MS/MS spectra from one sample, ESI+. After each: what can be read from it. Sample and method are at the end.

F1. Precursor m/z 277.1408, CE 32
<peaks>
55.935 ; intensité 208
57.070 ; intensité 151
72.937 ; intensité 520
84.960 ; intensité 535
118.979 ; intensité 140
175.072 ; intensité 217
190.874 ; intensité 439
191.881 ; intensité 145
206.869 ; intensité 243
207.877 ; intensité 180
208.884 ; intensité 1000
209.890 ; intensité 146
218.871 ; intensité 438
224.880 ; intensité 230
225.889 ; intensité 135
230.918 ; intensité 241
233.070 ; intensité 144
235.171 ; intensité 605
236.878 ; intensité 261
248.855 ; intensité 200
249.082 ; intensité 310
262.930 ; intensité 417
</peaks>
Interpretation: Reads as inorganic or metal-containing ion. The spectrum may be mixed. It comes off at 808 s.

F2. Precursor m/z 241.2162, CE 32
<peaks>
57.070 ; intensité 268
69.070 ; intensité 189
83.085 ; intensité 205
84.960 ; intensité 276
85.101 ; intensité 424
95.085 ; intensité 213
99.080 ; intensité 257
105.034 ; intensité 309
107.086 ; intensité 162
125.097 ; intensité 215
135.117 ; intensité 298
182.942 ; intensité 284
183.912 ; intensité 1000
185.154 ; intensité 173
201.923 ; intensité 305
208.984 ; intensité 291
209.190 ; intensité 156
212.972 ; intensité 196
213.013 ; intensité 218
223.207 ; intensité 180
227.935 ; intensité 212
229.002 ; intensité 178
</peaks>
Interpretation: C15H29O2+; most likely C15H28O2 as [M+H]+. No structure assigned. The spectrum may be mixed. It comes off at 813 s.

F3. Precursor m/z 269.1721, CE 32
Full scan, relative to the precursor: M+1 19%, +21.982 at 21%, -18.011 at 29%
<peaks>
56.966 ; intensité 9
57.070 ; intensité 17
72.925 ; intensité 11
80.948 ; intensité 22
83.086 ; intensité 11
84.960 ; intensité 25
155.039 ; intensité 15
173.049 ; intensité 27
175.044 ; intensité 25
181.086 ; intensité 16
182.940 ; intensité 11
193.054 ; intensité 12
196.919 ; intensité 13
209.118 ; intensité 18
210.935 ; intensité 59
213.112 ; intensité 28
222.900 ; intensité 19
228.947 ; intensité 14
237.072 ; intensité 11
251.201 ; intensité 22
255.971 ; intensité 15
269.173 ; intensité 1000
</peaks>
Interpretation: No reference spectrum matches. Formula: undetermined. Small ions: 83.086 C6H11+, 57.070 C4H9+. It comes off at 806 s.

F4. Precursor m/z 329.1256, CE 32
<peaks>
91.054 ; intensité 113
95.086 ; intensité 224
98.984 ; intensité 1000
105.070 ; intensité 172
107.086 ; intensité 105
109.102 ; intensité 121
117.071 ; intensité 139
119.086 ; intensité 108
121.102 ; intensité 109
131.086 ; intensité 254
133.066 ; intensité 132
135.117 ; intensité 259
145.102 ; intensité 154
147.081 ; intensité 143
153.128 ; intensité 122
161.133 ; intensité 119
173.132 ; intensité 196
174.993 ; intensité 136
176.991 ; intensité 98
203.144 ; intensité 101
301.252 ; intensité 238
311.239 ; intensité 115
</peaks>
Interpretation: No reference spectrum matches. Tentative formulas, best first: C15H22ClN2O4+, score 0.12. Small ions: 173.132 C13H17+, 145.102 C11H13+, 135.117 C10H15+, 131.086 C10H11+, 121.102 C9H13+, 119.086 C9H11+, 105.070 C8H9+, 95.086 C7H11+, 91.054 C7H7+. The spectrum may be mixed. It comes off at 805 s.

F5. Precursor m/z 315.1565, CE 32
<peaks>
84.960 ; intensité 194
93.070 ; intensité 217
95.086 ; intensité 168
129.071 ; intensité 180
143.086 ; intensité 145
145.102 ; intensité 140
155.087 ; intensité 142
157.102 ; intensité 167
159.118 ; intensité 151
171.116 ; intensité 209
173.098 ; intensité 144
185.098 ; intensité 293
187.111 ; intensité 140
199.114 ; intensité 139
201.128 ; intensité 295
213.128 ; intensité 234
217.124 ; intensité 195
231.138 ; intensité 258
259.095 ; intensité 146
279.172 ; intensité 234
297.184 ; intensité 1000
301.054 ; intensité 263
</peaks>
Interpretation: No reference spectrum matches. Formula: undetermined. Small ions: 157.102 C12H13+, 145.102 C11H13+, 95.086 C7H11+, 93.070 C7H9+. The spectrum may be mixed. It comes off at 808 s.

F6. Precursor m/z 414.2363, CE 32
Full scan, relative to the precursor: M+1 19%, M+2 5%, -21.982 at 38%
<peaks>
325.274 ; intensité 6
329.171 ; intensité 22 C16H24N3NaO3+•
396.226 ; intensité 149 C21H31N3NaO3+ loss of H2O
414.236 ; intensité 1000 precursor
</peaks>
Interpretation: C21H33N3NaO4+; most likely C21H33N3O4 as [M+Na]+. No structure assigned. Another ion of the same compound would help confirm this. It comes off at 809 s.

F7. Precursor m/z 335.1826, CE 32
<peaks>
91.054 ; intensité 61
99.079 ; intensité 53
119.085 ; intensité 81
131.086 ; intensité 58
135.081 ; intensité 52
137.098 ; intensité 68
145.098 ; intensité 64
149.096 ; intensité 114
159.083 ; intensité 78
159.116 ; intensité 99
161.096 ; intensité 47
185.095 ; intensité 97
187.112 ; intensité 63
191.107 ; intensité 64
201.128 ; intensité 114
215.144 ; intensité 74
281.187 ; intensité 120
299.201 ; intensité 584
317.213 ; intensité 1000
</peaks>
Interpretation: Ion formula probably C17H28NaO5+. The call may need more than this one scan. The spectrum may be mixed. It comes off at 811 s.

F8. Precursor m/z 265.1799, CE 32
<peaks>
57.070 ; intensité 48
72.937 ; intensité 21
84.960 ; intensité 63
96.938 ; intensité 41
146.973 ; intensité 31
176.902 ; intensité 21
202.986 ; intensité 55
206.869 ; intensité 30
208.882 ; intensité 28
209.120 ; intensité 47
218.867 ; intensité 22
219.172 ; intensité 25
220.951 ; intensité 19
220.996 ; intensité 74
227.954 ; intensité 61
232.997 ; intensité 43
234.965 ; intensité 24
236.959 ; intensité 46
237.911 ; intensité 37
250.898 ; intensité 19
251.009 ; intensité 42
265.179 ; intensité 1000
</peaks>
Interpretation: Ion formula probably C16H25O3+. The call may need more than this one scan. The spectrum may be mixed. It comes off at 810 s.

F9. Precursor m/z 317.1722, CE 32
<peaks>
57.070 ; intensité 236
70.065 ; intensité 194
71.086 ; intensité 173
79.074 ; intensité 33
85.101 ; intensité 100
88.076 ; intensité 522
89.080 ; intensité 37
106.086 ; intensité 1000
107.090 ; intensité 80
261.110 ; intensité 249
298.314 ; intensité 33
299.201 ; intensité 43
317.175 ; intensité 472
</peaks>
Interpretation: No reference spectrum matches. Formula: undetermined. Small ions: 106.086 C4H12NO2+, 88.076 C4H10NO+, 85.101 C6H13+, 71.086 C5H11+, 70.065 C4H8N+, 57.070 C4H9+. Often a marker: 70.065 (proline immonium); isomers are possible. The spectrum may be mixed. It comes off at 807 s.

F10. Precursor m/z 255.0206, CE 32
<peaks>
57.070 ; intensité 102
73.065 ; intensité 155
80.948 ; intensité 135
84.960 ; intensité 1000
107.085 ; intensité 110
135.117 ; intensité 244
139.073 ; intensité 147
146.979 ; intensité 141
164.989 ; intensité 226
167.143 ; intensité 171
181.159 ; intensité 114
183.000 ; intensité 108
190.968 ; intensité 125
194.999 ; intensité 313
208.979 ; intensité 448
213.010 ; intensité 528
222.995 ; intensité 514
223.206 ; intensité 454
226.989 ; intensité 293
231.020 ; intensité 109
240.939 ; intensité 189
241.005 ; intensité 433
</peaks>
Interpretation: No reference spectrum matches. Formula: undetermined. Precursor loses CH4O to 222.995, C2H2O to 213.010, C2H6O to 208.979, C2H4O2 to 194.999. The spectrum may be mixed. It comes off at 813 s.

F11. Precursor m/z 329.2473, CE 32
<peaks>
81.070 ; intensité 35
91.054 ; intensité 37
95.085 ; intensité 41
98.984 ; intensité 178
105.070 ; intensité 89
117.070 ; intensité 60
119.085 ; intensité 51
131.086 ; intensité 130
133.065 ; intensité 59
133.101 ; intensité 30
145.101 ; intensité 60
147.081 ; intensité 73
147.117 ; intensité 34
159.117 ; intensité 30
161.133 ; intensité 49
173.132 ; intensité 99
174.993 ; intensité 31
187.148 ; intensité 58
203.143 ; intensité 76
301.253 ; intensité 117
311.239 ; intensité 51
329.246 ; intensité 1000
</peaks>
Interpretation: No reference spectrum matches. Formula: undetermined. Precursor loses CO to 301.253. Small ions: 173.132 C13H17+, 161.133 C12H17+, 159.117 C12H15+, 147.117 C11H15+, 145.101 C11H13+, 133.101 C10H13+, 131.086 C10H11+, 119.085 C9H11+, 117.070 C9H9+, 105.070 C8H9+, 95.085 C7H11+, 91.054 C7H7+, 81.070 C6H9+. Often a marker: 91.054 (benzyl or tropylium); isomers are possible. The spectrum may be mixed. It comes off at 806 s.

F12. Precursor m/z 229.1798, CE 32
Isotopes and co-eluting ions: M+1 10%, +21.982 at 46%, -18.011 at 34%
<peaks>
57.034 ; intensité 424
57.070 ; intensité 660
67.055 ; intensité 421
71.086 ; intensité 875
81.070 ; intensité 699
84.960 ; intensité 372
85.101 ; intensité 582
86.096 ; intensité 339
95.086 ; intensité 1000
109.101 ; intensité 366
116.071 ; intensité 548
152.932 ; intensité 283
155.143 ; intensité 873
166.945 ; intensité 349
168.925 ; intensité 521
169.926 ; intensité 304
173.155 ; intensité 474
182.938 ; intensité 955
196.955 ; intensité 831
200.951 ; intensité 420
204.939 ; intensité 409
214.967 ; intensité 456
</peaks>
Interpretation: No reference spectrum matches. Formula: undetermined. Small ions: 155.143 C10H19O+, 109.101 C8H13+, 95.086 C7H11+, 85.101 C6H13+, 81.070 C6H9+, 71.086 C5H11+, 57.070 C4H9+, 57.034 C3H5O+. It comes off at 808 s.

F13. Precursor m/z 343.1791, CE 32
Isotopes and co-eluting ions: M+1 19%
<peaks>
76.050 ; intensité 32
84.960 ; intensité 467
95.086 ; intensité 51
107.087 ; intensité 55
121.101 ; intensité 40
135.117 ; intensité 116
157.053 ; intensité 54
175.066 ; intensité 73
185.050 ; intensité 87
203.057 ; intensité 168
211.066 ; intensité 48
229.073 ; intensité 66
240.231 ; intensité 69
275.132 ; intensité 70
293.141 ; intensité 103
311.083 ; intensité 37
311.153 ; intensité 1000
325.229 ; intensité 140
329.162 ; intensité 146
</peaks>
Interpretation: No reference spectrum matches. Formula: undetermined. Precursor loses CH4O to 311.153. Small ions: 135.117 C10H15+, 95.086 C7H11+. It comes off at 805 s.

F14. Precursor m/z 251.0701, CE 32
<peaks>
80.948 ; intensité 56
84.960 ; intensité 53
98.984 ; intensité 258
143.001 ; intensité 59
149.024 ; intensité 64 C8H5O3+ loss of C8H6
153.070 ; intensité 54 C12H9+ loss of C4H2O3
161.012 ; intensité 130
167.086 ; intensité 712 C13H11+ loss of C3O3
173.012 ; intensité 206
177.070 ; intensité 73 C14H9+ loss of C2H2O3
178.077 ; intensité 139 C14H10+•
179.086 ; intensité 142 C14H11+ loss of C2O3
181.064 ; intensité 50
191.022 ; intensité 57
194.073 ; intensité 53
195.080 ; intensité 614 C14H11O+ loss of C2O2
205.068 ; intensité 113
206.981 ; intensité 111
219.017 ; intensité 75
219.057 ; intensité 58
223.075 ; intensité 1000 C15H11O2+ loss of CO
233.060 ; intensité 144 C16H9O2+ loss of H2O
</peaks>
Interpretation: C16H11O3+; most likely C16H10O3 as [M+H]+. No structure assigned. The spectrum may be mixed. It comes off at 812 s.

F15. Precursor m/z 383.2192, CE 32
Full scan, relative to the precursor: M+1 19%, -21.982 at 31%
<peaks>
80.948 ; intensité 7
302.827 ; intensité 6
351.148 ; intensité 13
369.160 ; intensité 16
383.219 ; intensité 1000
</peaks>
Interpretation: Ion formula probably C22H32NaO4+. A better scan would help confirm this. It comes off at 811 s.

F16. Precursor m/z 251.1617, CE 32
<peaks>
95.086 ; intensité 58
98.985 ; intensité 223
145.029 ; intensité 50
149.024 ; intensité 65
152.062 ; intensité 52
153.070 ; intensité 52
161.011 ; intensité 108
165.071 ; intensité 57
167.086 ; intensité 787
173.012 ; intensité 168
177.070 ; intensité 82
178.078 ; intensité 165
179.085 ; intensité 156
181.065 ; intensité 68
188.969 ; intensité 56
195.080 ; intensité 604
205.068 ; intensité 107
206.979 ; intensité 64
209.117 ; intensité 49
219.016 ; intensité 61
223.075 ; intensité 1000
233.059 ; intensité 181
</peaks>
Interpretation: Ion formula probably C13H24NaO3+. Another ion of the same compound would help confirm this. Some main peaks are unassigned, so the spectrum may be mixed. The spectrum may be mixed. It comes off at 811 s.

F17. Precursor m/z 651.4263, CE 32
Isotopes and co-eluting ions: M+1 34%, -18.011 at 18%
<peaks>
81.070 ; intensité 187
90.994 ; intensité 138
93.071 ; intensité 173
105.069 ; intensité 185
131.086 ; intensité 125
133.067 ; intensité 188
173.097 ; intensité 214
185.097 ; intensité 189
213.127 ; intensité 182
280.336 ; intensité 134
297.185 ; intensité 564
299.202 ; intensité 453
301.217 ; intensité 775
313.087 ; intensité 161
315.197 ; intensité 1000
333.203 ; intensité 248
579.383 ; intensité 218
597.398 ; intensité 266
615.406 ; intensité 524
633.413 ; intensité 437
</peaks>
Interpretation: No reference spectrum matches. Formula: undetermined. Precursor loses 2 H2O to 615.406. Small ions: 105.069 C8H9+, 93.071 C7H9+, 81.070 C6H9+. It comes off at 808 s.

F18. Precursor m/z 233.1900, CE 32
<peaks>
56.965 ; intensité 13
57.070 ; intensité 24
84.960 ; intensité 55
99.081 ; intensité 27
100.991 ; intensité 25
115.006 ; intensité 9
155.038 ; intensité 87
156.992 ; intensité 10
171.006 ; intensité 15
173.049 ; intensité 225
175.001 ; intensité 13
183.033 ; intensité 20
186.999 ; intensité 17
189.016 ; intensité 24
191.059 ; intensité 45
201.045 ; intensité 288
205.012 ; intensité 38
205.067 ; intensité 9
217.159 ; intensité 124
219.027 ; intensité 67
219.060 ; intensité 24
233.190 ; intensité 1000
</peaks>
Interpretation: Ion formula probably C16H25O+. The call may need more than this one scan. The spectrum may be mixed. It comes off at 813 s.

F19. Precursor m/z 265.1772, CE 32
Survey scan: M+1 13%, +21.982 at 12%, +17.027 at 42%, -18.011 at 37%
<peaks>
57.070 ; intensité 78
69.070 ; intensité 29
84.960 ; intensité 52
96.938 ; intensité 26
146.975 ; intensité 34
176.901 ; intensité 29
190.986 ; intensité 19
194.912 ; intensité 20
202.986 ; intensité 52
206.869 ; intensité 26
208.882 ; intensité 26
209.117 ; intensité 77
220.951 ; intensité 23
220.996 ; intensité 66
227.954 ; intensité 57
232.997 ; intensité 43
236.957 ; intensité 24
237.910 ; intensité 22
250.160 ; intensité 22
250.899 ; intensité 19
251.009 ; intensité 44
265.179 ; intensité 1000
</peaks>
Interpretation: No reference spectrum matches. Formula: undetermined. Small ions: 69.070 C5H9+, 57.070 C4H9+. It comes off at 807 s.

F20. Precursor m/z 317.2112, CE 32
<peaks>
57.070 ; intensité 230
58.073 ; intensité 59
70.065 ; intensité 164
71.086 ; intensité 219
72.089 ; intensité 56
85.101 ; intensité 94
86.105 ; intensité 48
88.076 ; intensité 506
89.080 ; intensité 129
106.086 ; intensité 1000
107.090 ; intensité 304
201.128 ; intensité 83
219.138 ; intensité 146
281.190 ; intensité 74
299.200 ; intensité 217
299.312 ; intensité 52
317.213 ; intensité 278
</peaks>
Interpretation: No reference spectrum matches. Formula: undetermined. Small ions: 106.086 C4H12NO2+, 88.076 C4H10NO+, 85.101 C6H13+, 71.086 C5H11+, 70.065 C4H8N+, 57.070 C4H9+. Often a marker: 70.065 (proline immonium); isomers are possible. The spectrum may be mixed. It comes off at 805 s.

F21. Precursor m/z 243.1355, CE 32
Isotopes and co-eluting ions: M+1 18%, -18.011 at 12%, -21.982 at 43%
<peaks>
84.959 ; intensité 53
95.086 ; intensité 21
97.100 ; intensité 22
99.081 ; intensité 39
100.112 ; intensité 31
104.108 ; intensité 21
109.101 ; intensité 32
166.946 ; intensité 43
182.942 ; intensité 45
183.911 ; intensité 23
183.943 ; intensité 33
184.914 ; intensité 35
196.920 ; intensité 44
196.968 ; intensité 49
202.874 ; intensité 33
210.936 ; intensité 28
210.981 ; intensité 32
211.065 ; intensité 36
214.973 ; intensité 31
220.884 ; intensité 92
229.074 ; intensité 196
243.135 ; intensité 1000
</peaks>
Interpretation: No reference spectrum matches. Formula: undetermined. Small ions: 109.101 C8H13+, 104.108 C5H14NO+, 100.112 C6H14N+, 99.081 C6H11O+, 95.086 C7H11+. It comes off at 805 s.

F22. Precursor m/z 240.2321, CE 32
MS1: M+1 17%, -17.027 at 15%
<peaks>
57.070 ; intensité 25 C4H9+ loss of C11H21NO
60.055 ; intensité 12
67.054 ; intensité 7 C5H7+ loss of C10H23NO
71.085 ; intensité 17 C5H11+ loss of C10H19NO
81.069 ; intensité 11 C6H9+ loss of C9H21NO
83.085 ; intensité 7 C6H11+ loss of C9H19NO
84.960 ; intensité 12
85.101 ; intensité 15 C6H13+ loss of C9H17NO
95.085 ; intensité 21 C7H11+ loss of C8H19NO
99.081 ; intensité 12 C6H11O+ loss of C9H19N
104.963 ; intensité 10
105.033 ; intensité 21
109.101 ; intensité 20 C8H13+ loss of C7H17NO
181.917 ; intensité 8
183.174 ; intensité 35 C12H23O+ loss of C3H7N
198.927 ; intensité 10
212.938 ; intensité 7
212.976 ; intensité 8
222.117 ; intensité 8
225.999 ; intensité 11
226.045 ; intensité 12
240.232 ; intensité 1000 precursor
</peaks>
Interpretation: Ion formula probably C15H30NO+. It comes off at 811 s.

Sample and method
Organism: Homo sapiens
Instrument: Thermo Q Exactive HF-X Orbitrap
Study design: Pilot study testing the feasibility of untargeted metabolomics on human seminal plasma from a cohort on environmental effects on sperm and development. Samples are grouped by semen quality and live birth outcome, alongside NIST plasma reference material and pooled QC samples.
Sample metadata: birth outcome: Live birth; material: seminal plasma; clinical group: normal semen quality; chromatography: Reversed phase; Acquity UPLC HSS T3 C18 (100 x 2.1mm, 1.8um)
Title: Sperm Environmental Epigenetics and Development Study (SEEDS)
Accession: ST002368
